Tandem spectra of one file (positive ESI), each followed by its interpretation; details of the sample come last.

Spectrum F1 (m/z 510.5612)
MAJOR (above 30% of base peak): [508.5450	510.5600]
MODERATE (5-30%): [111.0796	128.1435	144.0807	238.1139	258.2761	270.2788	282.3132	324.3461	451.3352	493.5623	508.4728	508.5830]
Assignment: Best ion formula, uncertain: C34H72NO+. It comes off at 8.8 min.

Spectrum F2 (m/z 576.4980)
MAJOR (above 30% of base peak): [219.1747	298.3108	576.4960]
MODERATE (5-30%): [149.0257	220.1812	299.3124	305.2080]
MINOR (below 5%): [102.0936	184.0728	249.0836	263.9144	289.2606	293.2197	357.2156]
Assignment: Best ion formula, uncertain: C36H66NO4+. (p = 0.60). It comes off at 9.0 min.
Annotated peaks: 576.4960 C36H66NO4+ (precursor); 298.3108 C19H40NO+; 219.1747 C15H23O+

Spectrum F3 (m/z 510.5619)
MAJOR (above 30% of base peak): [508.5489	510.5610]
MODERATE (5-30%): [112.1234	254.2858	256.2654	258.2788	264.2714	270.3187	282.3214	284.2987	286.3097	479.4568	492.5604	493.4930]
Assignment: Ion formula C34H72NO+; adduct and structure open. A better scan would help confirm this. It comes off at 9.3 min.

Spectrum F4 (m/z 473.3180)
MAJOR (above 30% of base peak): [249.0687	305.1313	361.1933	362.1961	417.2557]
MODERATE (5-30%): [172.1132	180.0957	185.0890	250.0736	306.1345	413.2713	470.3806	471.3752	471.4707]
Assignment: Ion formula C29H46O3P+; adduct and structure open. A better scan would help confirm this. Much of the strong signal is not assigned to this ion. It comes off at 10.0 min.

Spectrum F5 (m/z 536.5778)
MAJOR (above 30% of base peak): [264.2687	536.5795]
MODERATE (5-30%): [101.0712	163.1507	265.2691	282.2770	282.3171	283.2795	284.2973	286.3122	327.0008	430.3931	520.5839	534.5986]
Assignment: Low-mass fragments fit 101.0712 C4H9N2O+. It comes off at 10.3 min.

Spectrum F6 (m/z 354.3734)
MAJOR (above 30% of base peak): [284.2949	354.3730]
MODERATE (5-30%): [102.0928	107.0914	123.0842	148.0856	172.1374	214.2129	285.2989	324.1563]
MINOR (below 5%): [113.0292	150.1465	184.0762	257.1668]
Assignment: Likely formula C23H47NO ([M+H]+, ion C23H48NO+). (p = 0.79). It comes off at 10.5 min.
Annotated peaks: 354.3730 C23H48NO+ (precursor); 284.2949 C18H38NO+ (loss of C5H10)

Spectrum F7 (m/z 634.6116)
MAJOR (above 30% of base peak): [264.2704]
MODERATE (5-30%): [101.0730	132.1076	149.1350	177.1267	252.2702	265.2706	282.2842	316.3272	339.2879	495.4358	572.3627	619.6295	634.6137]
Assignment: Best ion formula, uncertain: C41H80NO3+. It comes off at 10.7 min.

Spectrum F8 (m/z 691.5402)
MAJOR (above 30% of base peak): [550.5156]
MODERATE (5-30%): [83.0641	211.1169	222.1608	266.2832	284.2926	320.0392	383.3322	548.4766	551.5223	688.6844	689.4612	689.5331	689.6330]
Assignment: Best ion formula, uncertain: C37H76N2O7P+. A better scan would help confirm this. It comes off at 11.0 min.

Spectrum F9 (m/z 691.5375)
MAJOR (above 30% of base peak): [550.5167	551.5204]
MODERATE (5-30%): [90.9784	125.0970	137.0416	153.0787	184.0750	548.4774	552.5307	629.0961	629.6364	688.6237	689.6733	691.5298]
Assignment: Best ion formula, uncertain: C37H76N2O7P+. It comes off at 11.1 min.

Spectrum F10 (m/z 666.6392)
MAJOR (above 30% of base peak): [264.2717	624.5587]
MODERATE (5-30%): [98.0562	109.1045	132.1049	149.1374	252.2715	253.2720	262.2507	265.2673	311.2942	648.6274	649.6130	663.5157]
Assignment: Ion formula C42H84NO4+; adduct and structure open. Much of the strong signal is not assigned to this ion. It comes off at 11.2 min.

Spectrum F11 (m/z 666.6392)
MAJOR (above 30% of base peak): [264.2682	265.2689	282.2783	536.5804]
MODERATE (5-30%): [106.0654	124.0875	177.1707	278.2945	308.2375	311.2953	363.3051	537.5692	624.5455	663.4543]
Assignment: A weak lead: Cer 42:1;O3, C42H83NO4, [M+H]+. It comes off at 11.3 min.

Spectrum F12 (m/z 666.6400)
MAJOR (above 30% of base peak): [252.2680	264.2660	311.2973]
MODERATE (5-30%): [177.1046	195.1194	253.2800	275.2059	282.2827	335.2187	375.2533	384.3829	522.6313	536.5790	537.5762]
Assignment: Best ion formula, uncertain: C42H84NO4+. It comes off at 11.3 min.

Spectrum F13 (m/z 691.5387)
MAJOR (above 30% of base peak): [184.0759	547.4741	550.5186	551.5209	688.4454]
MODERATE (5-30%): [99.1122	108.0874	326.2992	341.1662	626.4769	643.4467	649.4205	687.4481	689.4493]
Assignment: Best ion formula, uncertain: C37H76N2O7P+. It comes off at 11.6 min.

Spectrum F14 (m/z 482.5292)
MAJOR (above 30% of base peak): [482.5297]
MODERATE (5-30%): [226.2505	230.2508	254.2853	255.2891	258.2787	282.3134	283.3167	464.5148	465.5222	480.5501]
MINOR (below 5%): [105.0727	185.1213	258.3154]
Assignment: Best ion formula, uncertain: C32H68NO+. A better scan would help confirm this. It comes off at 11.7 min.

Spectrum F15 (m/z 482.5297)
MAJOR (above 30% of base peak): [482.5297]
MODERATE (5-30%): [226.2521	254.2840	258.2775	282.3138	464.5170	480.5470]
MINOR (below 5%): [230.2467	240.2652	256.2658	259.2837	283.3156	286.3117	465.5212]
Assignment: Best ion formula, uncertain: C32H68NO+. This spectrum alone may not be enough to confirm it. It comes off at 12.1 min.

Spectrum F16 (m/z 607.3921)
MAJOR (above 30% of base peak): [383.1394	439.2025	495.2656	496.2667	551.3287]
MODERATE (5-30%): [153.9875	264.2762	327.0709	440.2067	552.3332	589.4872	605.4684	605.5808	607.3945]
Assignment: Best ion formula, uncertain: C38H56O4P+. (p = 0.73). It comes off at 12.2 min.
Annotated peaks: 607.3945 C38H56O4P+ (precursor); 551.3287 C34H48O4P+ (loss of C4H8); 495.2656 C30H40O4P+ (loss of C8H16); 439.2025 C26H32O4P+ (loss of C12H24); 383.1394 C22H24O4P+

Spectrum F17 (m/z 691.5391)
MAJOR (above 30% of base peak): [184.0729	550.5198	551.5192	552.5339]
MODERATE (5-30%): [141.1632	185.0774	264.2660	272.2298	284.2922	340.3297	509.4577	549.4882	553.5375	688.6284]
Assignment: Best ion formula, uncertain: C37H76N2O7P+. (p = 0.58). It comes off at 13.1 min.
Annotated peaks: 552.5339 C35H70NO3+ (loss of C2H6NO4P); 550.5198 C35H68NO3+ (loss of C2H8NO4P); 549.4882 C35H65O4+ (loss of C2H11N2O3P); 141.1632 C10H21+

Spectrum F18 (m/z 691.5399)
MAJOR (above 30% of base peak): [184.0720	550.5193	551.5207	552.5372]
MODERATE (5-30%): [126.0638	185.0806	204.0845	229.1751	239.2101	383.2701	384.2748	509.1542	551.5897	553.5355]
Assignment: Best ion formula, uncertain: C37H76N2O7P+. A better scan would help confirm this. (p = 0.70). It comes off at 13.3 min.
Annotated peaks: 552.5372 C35H70NO3+ (loss of C2H6NO4P); 551.5897 C36H75N2O+ (loss of CHO6P); 550.5193 C35H68NO3+ (loss of C2H8NO4P); 185.0806 C9H13O4+

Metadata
Species named by the depositors: Homo sapiens
Instrument: maXis
Study design: Co-cultures of cystic fibrosis sputum samples with fermented food samples were grown in the WinCF system. Designs include fermented foods alone, sputum alone, sputum with food, and fermented foods at varying pH.
Sample: food sample: FF13; material: fermented food
Data set: CF Sputum vs. Food
Accession: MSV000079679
